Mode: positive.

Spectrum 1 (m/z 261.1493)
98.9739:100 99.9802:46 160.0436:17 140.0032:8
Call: Ion formula probably C16H21O3+. May be an in-source fragment. Retention 7.5 min.

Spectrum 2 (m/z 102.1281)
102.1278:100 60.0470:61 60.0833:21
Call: Ion formula probably C6H16N+. Retention 7.0 min.

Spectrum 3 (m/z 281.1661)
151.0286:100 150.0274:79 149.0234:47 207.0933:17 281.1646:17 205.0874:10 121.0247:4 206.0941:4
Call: Ion formula probably C16H23O4+. The selected precursor is its M+2 isotope peak. Retention 7.5 min.

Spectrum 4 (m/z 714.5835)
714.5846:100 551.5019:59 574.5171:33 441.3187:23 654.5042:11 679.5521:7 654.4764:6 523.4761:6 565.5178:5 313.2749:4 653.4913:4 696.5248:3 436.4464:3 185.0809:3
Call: C41H80NO8+; most likely C41H76O8 as [M+NH4]+. No structure assigned. Retention 7.1 min.

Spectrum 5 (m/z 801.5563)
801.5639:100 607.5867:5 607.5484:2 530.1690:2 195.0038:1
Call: Ion formula probably C42H83NaO10P+. Another ion of the same compound would help confirm this. Retention 7.0 min.

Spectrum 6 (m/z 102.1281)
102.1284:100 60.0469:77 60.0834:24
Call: Ion formula probably C6H16N+. Retention 7.4 min.

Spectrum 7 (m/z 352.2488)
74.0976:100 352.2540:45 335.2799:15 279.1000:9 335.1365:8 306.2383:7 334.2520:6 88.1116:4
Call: Ion formula C20H34NO4+; adduct and structure open. A better scan would help confirm this. Retention 7.5 min.

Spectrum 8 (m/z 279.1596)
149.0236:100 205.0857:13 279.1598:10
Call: C16H23O4+; most likely C16H22O4 as [M+H]+. No structure assigned. Likely class: Benzene and substituted derivatives. Retention 7.4 min.
Chance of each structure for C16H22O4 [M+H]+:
  Dibutyl phthalate, CCCCOC(=O)c1ccccc1C(=O)OCCCC (0.44)
  Diisobutyl phthalate, CC(C)COC(=O)c1ccccc1C(=O)OCC(C)C (0.08)
  Octyl hydrogen phthalate, CCCCCCCCOC(=O)c1ccccc1C(=O)O (0.04)
  none of these (0.44)

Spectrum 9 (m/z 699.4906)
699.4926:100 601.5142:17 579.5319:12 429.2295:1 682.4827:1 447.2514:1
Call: Precursor loses H3PO4 to 601.5142. C37H73NaO8P+; most likely C37H73O8P as [M+Na]+. No structure assigned. Likely class: Glycerophospholipids. Retention 7.5 min.

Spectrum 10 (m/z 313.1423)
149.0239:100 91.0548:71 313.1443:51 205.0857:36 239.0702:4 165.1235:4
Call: [M+H]+ of C19H20O4; probably Benzyl butyl phthalate, CCCCOC(=O)c1ccccc1C(=O)OCc1ccccc1 or a near isomer. Likely class: Benzene and substituted derivatives. Retention 6.6 min.
Chance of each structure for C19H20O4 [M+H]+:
  Benzyl butyl phthalate, CCCCOC(=O)c1ccccc1C(=O)OCc1ccccc1 (0.45)
  none of these (0.55)

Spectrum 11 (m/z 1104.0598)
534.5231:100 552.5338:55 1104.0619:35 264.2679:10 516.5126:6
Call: Ion formula probably C70H139N2O6+. Much of the strong signal is not assigned to this ion. Retention 7.1 min.

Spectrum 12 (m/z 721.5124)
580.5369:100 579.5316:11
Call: Ion formula probably C40H75NaO7P+. Another ion of the same compound would help confirm this. Retention 7.3 min.

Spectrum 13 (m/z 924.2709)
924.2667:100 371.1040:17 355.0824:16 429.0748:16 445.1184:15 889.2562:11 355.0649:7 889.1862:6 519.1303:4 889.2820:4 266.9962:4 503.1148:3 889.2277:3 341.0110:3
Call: Likely siloxane background ion. A better scan would help confirm this. Retention 6.8 min.

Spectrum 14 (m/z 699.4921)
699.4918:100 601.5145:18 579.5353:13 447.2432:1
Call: Precursor loses H3PO4 to 601.5145. C37H73NaO8P+; most likely C37H73O8P as [M+Na]+. No structure assigned. A better scan would help confirm this. Retention 6.8 min.

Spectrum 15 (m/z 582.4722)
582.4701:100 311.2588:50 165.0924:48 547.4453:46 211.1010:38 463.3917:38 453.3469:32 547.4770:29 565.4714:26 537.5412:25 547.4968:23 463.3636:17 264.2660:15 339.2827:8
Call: Ion formula probably C34H64NO6+. Retention 7.1 min.

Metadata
Species: Mus musculus
Run type: standard
Material: lipid standards
Strain: C57BL/6
Dataset: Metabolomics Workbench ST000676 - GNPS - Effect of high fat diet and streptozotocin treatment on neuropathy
